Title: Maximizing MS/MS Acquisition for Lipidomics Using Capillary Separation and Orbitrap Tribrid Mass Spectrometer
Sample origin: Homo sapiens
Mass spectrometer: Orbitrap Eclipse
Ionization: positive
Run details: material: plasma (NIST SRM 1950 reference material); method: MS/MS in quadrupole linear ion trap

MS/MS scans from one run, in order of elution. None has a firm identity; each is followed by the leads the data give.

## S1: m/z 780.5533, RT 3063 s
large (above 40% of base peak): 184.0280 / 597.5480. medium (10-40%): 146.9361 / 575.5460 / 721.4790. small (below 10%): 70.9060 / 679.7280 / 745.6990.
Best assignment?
Tentative composition C44H79NO8P+. Confidence 0.66.
Assigned peaks: 721.4790 C41H70O8P+ loss of C3H9N | 597.5480 C40H71NO2+• | 184.0280 C8H9O3P+•

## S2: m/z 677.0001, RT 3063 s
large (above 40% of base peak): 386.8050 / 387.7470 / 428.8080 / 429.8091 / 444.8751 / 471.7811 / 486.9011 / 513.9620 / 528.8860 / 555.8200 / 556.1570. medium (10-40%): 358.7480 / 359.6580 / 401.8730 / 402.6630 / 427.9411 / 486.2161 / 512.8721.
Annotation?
Reads as inorganic or metal-containing ion. Confidence 0.65.

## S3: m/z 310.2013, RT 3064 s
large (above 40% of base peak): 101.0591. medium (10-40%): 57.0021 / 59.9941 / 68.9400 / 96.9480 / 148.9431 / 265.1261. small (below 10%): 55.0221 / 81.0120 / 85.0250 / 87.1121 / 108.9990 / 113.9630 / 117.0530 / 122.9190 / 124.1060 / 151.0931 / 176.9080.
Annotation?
Composition C17H28NO4+; not identified further.

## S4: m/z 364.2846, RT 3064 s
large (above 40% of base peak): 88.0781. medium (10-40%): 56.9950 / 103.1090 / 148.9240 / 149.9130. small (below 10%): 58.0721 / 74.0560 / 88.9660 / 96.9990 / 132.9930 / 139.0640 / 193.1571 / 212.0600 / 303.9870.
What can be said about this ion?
Tentative composition C22H38NO3+. Much of the strong signal is not assigned to this ion.

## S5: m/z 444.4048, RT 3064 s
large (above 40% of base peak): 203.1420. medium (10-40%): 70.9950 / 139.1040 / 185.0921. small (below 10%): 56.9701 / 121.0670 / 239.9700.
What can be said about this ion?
Tentative composition C26H54NO4+. Another ion of the same compound would help confirm this. Confidence 0.83.
Assigned peaks: 203.1420 C14H19O+

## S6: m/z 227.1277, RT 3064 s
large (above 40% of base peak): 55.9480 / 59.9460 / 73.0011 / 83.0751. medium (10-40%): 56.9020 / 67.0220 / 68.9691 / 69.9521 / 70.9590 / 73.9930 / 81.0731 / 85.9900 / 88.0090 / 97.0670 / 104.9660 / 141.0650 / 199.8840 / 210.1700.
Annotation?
Composition C12H19O4+; not identified further. A better scan would help confirm this. Much of the strong signal is not assigned to this ion.

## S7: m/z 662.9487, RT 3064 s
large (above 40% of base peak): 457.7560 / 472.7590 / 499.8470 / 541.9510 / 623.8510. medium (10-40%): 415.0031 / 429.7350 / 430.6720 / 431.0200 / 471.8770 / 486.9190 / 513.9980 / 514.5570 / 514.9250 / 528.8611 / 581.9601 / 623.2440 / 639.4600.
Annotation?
Reads as inorganic or metal-containing ion. Confidence 0.65.

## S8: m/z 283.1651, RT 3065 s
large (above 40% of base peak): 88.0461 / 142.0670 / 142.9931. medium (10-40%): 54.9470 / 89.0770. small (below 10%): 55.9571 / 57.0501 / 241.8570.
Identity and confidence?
Tentative composition C14H23N2O4+. A better scan would help confirm this. Much of the strong signal is not assigned to this ion.
